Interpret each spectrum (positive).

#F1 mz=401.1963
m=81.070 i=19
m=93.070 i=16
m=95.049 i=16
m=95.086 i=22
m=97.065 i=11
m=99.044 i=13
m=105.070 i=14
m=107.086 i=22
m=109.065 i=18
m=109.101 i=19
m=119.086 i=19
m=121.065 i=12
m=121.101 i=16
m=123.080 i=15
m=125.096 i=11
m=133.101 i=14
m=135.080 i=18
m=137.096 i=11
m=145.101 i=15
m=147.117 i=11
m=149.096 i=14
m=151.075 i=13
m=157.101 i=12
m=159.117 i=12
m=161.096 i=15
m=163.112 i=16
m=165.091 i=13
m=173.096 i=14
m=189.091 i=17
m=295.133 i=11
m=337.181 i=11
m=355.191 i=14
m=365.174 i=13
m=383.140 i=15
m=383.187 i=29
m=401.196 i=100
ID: Composition C23H29O6+; not identified further. It comes off at 450 s.
Assigned peaks: 401.196 C23H29O6+ precursor; 365.174 C23H25O4+ (loss of 2 H2O); 337.181 C22H25O3+ (loss of CH2O2 + H2O); 295.133 C19H19O3+; 189.091 C12H13O2+; 173.096 C12H13O+; 165.091 C10H13O2+; 163.112 C11H15O+; 161.096 C11H13O+; 159.117 C12H15+; 157.101 C12H13+; 151.075 C9H11O2+; 149.096 C10H13O+; 147.117 C11H15+; 137.096 C9H13O+; 125.096 C8H13O+; 121.065 C8H9O+; 119.086 C9H11+; 109.101 C8H13+; 109.065 C7H9O+; 107.086 C8H11+; 105.070 C8H9+; 99.044 C5H7O2+; 97.065 C6H9O+; 95.086 C7H11+; 95.049 C6H7O+; 93.070 C7H9+; 81.070 C6H9+

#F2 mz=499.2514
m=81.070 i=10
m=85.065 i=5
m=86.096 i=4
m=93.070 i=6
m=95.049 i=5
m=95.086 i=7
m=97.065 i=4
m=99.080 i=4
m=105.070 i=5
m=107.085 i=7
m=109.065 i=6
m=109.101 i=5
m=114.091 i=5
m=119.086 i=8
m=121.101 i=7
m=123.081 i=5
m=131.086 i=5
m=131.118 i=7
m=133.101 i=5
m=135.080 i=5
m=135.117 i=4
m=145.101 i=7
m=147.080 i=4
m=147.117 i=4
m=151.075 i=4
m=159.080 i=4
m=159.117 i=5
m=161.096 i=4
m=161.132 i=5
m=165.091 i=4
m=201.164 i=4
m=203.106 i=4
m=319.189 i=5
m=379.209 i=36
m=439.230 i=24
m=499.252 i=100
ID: Precursor loses C2H4O2 to 439.230, C6H12O6 to 319.189. Fragments with one fitting formula: 165.091 C10H13O2+, 161.132 C12H17+, 159.117 C12H15+, 159.080 C11H11O+, 151.075 C9H11O2+, 147.117 C11H15+, 135.117 C10H15+, 131.118 C6H15N2O+, 131.086 C10H11+, 119.086 C9H11+, 114.091 C6H12NO+, 109.101 C8H13+, 109.065 C7H9O+, 107.085 C8H11+, 105.070 C8H9+, 99.080 C6H11O+, 97.065 C6H9O+, 95.086 C7H11+, 95.049 C6H7O+, 93.070 C7H9+, 86.096 C5H12N+, 85.065 C5H9O+, 81.070 C6H9+. Formula candidates: C21H35N6O8+, score 0.36. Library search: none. It comes off at 460 s.

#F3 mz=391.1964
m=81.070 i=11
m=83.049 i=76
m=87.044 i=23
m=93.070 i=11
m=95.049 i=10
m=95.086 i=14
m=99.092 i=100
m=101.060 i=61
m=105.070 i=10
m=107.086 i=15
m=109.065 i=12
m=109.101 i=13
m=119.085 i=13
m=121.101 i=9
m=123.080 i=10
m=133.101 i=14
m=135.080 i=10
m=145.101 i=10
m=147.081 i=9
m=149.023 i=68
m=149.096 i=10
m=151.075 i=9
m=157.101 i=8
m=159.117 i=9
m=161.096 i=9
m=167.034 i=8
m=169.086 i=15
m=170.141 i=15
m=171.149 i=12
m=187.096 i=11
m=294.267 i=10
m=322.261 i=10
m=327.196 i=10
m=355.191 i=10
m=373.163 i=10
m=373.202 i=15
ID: Best ion formula, uncertain: C18H31O9+. Another ion of the same compound would help confirm this. It comes off at 456 s.
Assigned peaks: 187.096 C9H15O4+; 169.086 C9H13O3+; 167.034 C8H7O4+; 161.096 C11H13O+; 159.117 C12H15+; 157.101 C12H13+; 151.075 C9H11O2+; 149.096 C10H13O+; 149.023 C8H5O3+; 147.081 C10H11O+; 119.085 C9H11+; 109.101 C8H13+; 109.065 C7H9O+; 107.086 C8H11+; 105.070 C8H9+; 101.060 C5H9O2+; 95.086 C7H11+; 95.049 C6H7O+; 93.070 C7H9+; 87.044 C4H7O2+; 83.049 C5H7O+; 81.070 C6H9+

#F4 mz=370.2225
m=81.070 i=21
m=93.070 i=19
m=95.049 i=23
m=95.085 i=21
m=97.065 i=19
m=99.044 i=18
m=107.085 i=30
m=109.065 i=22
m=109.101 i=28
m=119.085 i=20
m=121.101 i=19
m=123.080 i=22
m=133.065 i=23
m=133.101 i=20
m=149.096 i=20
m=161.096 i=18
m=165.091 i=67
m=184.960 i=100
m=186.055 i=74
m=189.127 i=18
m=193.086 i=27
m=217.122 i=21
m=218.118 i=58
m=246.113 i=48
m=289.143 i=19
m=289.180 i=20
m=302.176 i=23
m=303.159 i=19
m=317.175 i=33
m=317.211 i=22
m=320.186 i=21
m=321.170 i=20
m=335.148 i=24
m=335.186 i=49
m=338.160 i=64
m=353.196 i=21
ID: Composition C19H32NO6+; not identified further. This scan alone may not settle the call. It comes off at 443 s.
Assigned peaks: 353.196 C19H29O6+ (loss of NH3); 335.186 C19H27O5+ (loss of H2O + NH3); 321.170 C18H25O5+ (loss of CH7NO); 320.186 C18H26NO4+ (loss of CH6O2); 317.175 C19H25O4+ (loss of 2 H2O + NH3); 303.159 C18H23O4+ (loss of CH9NO2); 302.176 C18H24NO3+ (loss of CH8O3); 289.180 C18H25O3+ (loss of CH7NO3); 289.143 C17H21O4+ (loss of C2H11NO2); 193.086 C11H13O3+; 189.127 C13H17O+; 186.055 C11H8NO2+; 165.091 C10H13O2+; 161.096 C11H13O+; 149.096 C10H13O+; 133.065 C9H9O+; 119.085 C9H11+; 109.101 C8H13+; 109.065 C7H9O+; 107.085 C8H11+; 99.044 C5H7O2+; 97.065 C6H9O+; 95.085 C7H11+; 95.049 C6H7O+; 93.070 C7H9+; 81.070 C6H9+

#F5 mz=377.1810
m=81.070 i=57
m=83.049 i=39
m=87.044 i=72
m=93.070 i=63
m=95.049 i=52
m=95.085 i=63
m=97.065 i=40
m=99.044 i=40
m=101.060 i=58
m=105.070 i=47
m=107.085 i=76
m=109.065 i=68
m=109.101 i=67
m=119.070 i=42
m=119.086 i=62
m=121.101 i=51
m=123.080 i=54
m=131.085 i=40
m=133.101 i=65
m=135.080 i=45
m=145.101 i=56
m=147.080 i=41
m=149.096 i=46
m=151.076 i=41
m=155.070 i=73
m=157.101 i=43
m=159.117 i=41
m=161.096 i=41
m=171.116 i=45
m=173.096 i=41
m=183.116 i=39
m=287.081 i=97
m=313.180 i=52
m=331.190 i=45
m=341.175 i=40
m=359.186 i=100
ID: C17H29O9+; most likely C17H28O9 as [M+H]+. No structure assigned. Another ion of the same compound would help confirm this. It comes off at 453 s.
Assigned peaks: 183.116 C14H15+; 173.096 C12H13O+; 171.116 C13H15+; 161.096 C11H13O+; 159.117 C12H15+; 157.101 C12H13+; 155.070 C8H11O3+; 151.076 C9H11O2+; 149.096 C10H13O+; 147.080 C10H11O+; 131.085 C10H11+; 119.086 C9H11+; 119.070 C5H11O3+; 109.101 C8H13+; 109.065 C7H9O+; 107.085 C8H11+; 105.070 C8H9+; 101.060 C5H9O2+; 99.044 C5H7O2+; 97.065 C6H9O+; 95.085 C7H11+; 95.049 C6H7O+; 93.070 C7H9+; 87.044 C4H7O2+; 83.049 C5H7O+; 81.070 C6H9+

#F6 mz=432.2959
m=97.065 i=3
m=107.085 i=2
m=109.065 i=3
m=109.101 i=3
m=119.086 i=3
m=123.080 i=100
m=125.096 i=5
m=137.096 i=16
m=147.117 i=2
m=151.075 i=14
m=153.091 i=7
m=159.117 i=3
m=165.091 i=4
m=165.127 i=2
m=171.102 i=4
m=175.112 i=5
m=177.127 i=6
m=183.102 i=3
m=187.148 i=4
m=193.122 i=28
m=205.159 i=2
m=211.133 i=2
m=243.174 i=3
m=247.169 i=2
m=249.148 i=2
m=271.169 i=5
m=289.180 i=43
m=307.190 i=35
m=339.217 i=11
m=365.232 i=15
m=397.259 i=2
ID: C22H42NO7+; most likely C22H38O7 as [M+NH4]+. No structure assigned. It comes off at 445 s.
Assigned peaks: 365.232 C21H33O5+ (loss of CH9NO2); 339.217 C19H31O5+ (loss of C3H11NO2); 193.122 C12H17O2+; 187.148 C14H19+; 177.127 C12H17O+; 175.112 C12H15O+; 171.102 C9H15O3+; 153.091 C9H13O2+; 151.075 C9H11O2+; 137.096 C9H13O+; 125.096 C8H13O+
Possible structures for C22H38O7 [M+NH4]+ (probability): CCC1OC(=O)C(C)C(=O)C(C)CC(C)(OC)CC(C)C(=O)C(C)C(O)C1(C)O 0.11; COC1C(C)CC2(CO2)C(=O)C(C)C(O)C(C)C(C)OC(=O)C(C)C(OC)C1C 0.05; CCC1OC(=O)C(C)C(O)C(C)C2OC3(OC1(C)C(O)C3C)C(C)CC2(C)OC 0.04; not listed 0.80

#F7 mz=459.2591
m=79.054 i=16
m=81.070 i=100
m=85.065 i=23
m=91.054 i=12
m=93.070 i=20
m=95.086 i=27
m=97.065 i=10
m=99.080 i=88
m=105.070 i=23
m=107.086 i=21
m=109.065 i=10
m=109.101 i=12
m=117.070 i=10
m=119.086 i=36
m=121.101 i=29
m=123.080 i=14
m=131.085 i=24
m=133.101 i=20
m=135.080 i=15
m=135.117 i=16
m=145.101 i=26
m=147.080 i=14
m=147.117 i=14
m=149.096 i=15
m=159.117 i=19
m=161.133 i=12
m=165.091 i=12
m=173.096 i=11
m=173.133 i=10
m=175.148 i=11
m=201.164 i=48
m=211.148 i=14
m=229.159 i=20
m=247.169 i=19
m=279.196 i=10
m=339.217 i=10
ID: Best ion formula, uncertain: C23H39O9+. It comes off at 459 s.
Assigned peaks: 339.217 C19H31O5+; 279.196 C17H27O3+; 247.169 C16H23O2+; 229.159 C16H21O+; 211.148 C16H19+; 201.164 C15H21+; 175.148 C13H19+; 173.133 C13H17+; 173.096 C12H13O+; 165.091 C10H13O2+; 161.133 C12H17+; 159.117 C12H15+; 149.096 C10H13O+; 147.117 C11H15+; 147.080 C10H11O+; 135.117 C10H15+; 131.085 C10H11+; 119.086 C9H11+; 117.070 C9H9+; 109.101 C8H13+; 109.065 C7H9O+; 107.086 C8H11+; 105.070 C8H9+; 99.080 C6H11O+; 97.065 C6H9O+; 95.086 C7H11+; 93.070 C7H9+; 91.054 C7H7+; 85.065 C5H9O+; 81.070 C6H9+; 79.054 C6H7+

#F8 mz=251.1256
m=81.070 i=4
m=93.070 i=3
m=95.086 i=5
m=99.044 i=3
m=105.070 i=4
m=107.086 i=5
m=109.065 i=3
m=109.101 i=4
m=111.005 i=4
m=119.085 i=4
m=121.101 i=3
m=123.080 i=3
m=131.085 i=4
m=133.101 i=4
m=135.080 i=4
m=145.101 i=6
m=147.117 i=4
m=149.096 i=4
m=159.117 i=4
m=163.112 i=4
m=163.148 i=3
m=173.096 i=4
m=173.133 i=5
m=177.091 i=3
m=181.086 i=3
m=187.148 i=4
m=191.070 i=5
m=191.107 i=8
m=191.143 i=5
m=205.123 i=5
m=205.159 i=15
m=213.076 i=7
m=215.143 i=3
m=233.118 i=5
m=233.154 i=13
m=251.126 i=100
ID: C12H20NaO4+; most likely C12H20O4 as [M+Na]+. No structure assigned. It comes off at 451 s.
Assigned peaks: 251.126 C12H20NaO4+ precursor; 191.107 C12H15O2+ (loss of H5NaO2); 181.086 C10H13O3+ (loss of C2H7NaO); 177.091 C11H13O2+ (loss of CH7NaO2); 173.096 C12H13O+ (loss of H7NaO3); 163.112 C11H15O+ (loss of CH5NaO3); 159.117 C12H15+ (loss of H5NaO4); 149.096 C10H13O+; 147.117 C11H15+; 131.085 C10H11+; 119.085 C9H11+; 111.005 C3H4NaO3+; 109.101 C8H13+; 109.065 C7H9O+; 107.086 C8H11+; 105.070 C8H9+; 99.044 C5H7O2+; 95.086 C7H11+; 93.070 C7H9+; 81.070 C6H9+

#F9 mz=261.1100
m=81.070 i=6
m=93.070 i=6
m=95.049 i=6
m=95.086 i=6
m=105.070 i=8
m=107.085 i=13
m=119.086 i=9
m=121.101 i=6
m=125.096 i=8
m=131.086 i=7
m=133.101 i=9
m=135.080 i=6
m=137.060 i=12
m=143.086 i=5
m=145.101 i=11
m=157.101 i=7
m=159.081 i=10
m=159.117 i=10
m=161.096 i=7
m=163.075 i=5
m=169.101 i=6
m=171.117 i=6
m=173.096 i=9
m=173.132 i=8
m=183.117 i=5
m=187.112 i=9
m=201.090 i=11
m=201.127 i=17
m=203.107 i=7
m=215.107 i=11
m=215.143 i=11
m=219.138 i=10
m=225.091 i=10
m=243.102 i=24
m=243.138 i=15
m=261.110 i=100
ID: C13H18NaO4+; most likely C13H18O4 as [M+Na]+. No structure assigned. This scan alone may not settle the call. It comes off at 455 s.
Assigned peaks: 261.110 C13H18NaO4+ precursor; 203.107 C13H15O2+ (loss of H3NaO2); 201.090 C13H13O2+ (loss of H5NaO2); 187.112 C13H15O+ (loss of H3NaO3); 173.096 C12H13O+ (loss of CH5NaO3); 169.101 C13H13+ (loss of H5NaO4); 163.075 C10H11O2+ (loss of C3H7NaO2); 161.096 C11H13O+; 159.117 C12H15+; 159.081 C11H11O+; 157.101 C12H13+; 143.086 C11H11+; 137.060 C8H9O2+; 131.086 C10H11+; 125.096 C8H13O+; 119.086 C9H11+; 107.085 C8H11+; 105.070 C8H9+; 95.086 C7H11+; 95.049 C6H7O+; 93.070 C7H9+; 81.070 C6H9+

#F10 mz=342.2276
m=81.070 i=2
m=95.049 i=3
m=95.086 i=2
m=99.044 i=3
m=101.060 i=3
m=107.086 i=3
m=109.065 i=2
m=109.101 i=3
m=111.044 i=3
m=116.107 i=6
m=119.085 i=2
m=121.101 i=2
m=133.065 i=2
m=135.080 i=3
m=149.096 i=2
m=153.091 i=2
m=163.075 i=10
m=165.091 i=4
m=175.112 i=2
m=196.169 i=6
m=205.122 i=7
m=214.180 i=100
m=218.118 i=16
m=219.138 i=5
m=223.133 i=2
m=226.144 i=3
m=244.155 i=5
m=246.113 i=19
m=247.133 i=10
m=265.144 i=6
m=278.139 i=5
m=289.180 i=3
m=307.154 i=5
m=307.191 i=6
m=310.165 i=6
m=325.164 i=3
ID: Best ion formula, uncertain: C18H32NO5+. This scan alone may not settle the call. It comes off at 439 s.
Assigned peaks: 307.191 C18H27O4+ (loss of H2O + NH3); 265.144 C15H21O4+ (loss of C3H11NO); 247.133 C15H19O3+ (loss of C3H13NO2); 244.155 C12H22NO4+ (loss of C6H10O); 214.180 C12H24NO2+; 196.169 C12H22NO+; 165.091 C10H13O2+; 163.075 C10H11O2+

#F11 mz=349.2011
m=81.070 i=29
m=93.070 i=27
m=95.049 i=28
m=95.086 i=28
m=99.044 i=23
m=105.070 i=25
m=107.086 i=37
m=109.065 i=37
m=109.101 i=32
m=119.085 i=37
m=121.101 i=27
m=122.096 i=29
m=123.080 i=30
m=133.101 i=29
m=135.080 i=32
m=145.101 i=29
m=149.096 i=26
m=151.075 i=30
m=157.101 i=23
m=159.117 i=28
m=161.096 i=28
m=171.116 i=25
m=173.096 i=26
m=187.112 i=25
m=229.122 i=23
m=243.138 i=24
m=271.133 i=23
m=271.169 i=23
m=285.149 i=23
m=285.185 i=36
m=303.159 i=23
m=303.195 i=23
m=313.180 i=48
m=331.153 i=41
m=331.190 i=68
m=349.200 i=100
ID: C20H29O5+; most likely C20H28O5 as [M+H]+. No structure assigned. It comes off at 442 s.
Assigned peaks: 349.200 C20H29O5+ precursor; 331.190 C20H27O4+ (loss of H2O); 313.180 C20H25O3+ (loss of 2 H2O); 303.195 C19H27O3+ (loss of CH2O2); 303.159 C18H23O4+ (loss of C2H6O); 285.185 C19H25O2+ (loss of CH2O2 + H2O); 285.149 C18H21O3+ (loss of C2H8O2); 271.169 C18H23O2+ (loss of C2H6O3); 271.133 C17H19O3+ (loss of C3H10O2); 243.138 C16H19O2+; 229.122 C15H17O2+; 187.112 C13H15O+; 173.096 C12H13O+; 171.116 C13H15+; 161.096 C11H13O+; 159.117 C12H15+; 157.101 C12H13+; 151.075 C9H11O2+; 149.096 C10H13O+; 119.085 C9H11+; 109.101 C8H13+; 109.065 C7H9O+; 107.086 C8H11+; 105.070 C8H9+; 99.044 C5H7O2+; 95.086 C7H11+; 95.049 C6H7O+; 93.070 C7H9+; 81.070 C6H9+

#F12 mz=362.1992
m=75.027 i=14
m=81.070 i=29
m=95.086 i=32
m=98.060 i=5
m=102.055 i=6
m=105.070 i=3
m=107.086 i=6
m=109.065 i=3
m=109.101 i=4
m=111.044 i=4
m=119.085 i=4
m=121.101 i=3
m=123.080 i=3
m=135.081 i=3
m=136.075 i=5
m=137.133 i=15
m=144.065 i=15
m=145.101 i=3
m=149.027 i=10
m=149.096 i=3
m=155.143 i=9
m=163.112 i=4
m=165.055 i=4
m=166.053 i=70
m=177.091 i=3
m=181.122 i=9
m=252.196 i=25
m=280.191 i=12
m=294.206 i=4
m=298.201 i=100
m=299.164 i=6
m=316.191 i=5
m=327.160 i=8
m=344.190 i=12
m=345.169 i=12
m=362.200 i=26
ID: Best ion formula, uncertain: C17H32NO5S+. It comes off at 447 s.
Assigned peaks: 362.200 C17H32NO5S+ precursor; 298.201 C16H28NO4+ (loss of CH4OS); 294.206 C17H28NO3+ (loss of H4O2S); 280.191 C16H26NO3+ (loss of CH6O2S); 252.196 C15H26NO2+; 181.122 C11H17O2+; 166.053 C5H12NO3S+; 165.055 C9H9O3+; 155.143 C10H19O+; 149.027 C5H9O3S+; 144.065 C6H10NO3+; 137.133 C10H17+; 136.075 C8H10NO+; 111.044 C6H7O2+; 109.101 C8H13+; 107.086 C8H11+; 102.055 C4H8NO2+; 98.060 C5H8NO+; 95.086 C7H11+; 81.070 C6H9+; 75.027 C3H7S+

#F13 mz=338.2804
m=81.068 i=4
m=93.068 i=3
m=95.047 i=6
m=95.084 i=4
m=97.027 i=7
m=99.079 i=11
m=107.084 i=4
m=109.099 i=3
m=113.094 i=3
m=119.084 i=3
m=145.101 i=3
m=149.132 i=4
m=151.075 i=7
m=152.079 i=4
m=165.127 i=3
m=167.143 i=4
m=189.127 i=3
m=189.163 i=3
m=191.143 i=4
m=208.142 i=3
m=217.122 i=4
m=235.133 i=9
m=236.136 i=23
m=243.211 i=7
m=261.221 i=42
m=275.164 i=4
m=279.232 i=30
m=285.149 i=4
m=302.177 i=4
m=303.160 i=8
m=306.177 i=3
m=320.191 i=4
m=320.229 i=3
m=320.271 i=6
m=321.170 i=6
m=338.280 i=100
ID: Fragments with one fitting formula: 167.143 C11H19O+, 165.127 C11H17O+, 151.075 C9H11O2+, 149.132 C11H17+. No confident formula. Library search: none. It comes off at 450 s.

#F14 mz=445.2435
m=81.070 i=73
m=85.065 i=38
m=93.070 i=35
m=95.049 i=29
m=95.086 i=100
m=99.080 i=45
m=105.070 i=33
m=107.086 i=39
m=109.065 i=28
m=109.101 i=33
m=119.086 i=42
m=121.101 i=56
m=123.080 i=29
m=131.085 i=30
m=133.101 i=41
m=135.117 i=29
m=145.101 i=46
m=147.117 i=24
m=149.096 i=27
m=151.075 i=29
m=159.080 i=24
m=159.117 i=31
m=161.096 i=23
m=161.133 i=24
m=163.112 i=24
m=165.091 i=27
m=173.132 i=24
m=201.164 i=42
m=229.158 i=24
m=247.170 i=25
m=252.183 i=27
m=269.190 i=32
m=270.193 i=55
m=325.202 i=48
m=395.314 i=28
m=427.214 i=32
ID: C22H37O9+; most likely C22H36O9 as [M+H]+. No structure assigned. This scan alone may not settle the call. It comes off at 460 s.
Assigned peaks: 269.190 C19H25O+; 247.170 C16H23O2+; 229.158 C16H21O+; 201.164 C15H21+; 173.132 C13H17+; 165.091 C10H13O2+; 163.112 C11H15O+; 161.133 C12H17+; 161.096 C11H13O+; 159.117 C12H15+; 159.080 C11H11O+; 151.075 C9H11O2+; 149.096 C10H13O+; 147.117 C11H15+; 135.117 C10H15+; 131.085 C10H11+; 119.086 C9H11+; 109.101 C8H13+; 109.065 C7H9O+; 107.086 C8H11+; 105.070 C8H9+; 99.080 C6H11O+; 95.086 C7H11+; 95.049 C6H7O+; 93.070 C7H9+; 85.065 C5H9O+; 81.070 C6H9+

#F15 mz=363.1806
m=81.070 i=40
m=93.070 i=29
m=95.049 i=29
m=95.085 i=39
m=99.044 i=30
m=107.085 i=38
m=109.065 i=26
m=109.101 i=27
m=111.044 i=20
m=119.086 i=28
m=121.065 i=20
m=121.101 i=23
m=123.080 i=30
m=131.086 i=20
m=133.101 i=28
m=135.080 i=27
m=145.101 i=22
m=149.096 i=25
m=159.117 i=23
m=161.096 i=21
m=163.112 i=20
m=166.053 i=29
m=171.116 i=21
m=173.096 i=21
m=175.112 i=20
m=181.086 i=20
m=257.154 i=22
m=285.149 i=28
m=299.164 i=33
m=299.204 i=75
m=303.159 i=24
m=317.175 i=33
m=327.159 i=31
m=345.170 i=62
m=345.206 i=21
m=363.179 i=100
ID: C20H27O6+; most likely C20H26O6 as [M+H]+. No structure assigned. It comes off at 447 s.
Assigned peaks: 363.179 C20H27O6+ precursor; 345.170 C20H25O5+ (loss of H2O); 327.159 C20H23O4+ (loss of 2 H2O); 317.175 C19H25O4+ (loss of CH2O2); 303.159 C18H23O4+ (loss of C2H4O2); 299.164 C19H23O3+ (loss of CH2O2 + H2O); 285.149 C18H21O3+ (loss of C2H6O3); 257.154 C17H21O2+; 181.086 C10H13O3+; 175.112 C12H15O+; 173.096 C12H13O+; 171.116 C13H15+; 163.112 C11H15O+; 161.096 C11H13O+; 159.117 C12H15+; 149.096 C10H13O+; 131.086 C10H11+; 121.065 C8H9O+; 119.086 C9H11+; 111.044 C6H7O2+; 109.101 C8H13+; 109.065 C7H9O+; 107.085 C8H11+; 99.044 C5H7O2+; 95.085 C7H11+; 95.049 C6H7O+; 93.070 C7H9+; 81.070 C6H9+

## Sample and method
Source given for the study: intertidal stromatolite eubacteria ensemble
Instrument: Q Exactive
Preparation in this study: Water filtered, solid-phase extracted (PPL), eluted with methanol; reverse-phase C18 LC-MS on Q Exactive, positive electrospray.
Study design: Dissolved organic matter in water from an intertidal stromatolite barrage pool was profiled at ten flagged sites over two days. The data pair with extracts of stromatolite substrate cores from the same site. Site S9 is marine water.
Setting: stromatolite barrage pool
Method: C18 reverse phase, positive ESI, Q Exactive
Material: pool water (dissolved organic matter)
Extract: methanol (100%)
Site: S7
Data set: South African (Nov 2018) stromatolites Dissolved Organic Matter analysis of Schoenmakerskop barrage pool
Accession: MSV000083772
